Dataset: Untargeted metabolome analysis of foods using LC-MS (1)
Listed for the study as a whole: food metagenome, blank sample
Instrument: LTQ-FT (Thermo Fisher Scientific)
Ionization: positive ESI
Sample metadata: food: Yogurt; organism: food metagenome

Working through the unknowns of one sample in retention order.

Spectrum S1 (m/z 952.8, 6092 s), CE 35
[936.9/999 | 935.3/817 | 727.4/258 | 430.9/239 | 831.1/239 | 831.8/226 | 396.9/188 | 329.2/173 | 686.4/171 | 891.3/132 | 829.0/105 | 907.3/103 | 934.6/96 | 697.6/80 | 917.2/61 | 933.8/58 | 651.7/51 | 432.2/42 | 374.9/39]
Best ion formula, uncertain: C62H111O6+. The selected precursor is its M+1 isotope peak. The spectrum may be mixed.

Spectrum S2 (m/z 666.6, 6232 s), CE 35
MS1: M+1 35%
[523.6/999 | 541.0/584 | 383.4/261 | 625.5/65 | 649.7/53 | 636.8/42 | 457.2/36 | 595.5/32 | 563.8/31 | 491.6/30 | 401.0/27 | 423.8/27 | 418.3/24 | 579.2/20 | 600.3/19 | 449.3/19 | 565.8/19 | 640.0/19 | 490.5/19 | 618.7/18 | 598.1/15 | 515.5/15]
Likely inorganic or metal-containing ion.

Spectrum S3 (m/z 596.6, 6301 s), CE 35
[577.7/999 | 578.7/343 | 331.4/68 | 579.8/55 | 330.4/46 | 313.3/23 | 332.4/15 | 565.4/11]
Likely inorganic or metal-containing ion. The spectrum may be mixed.
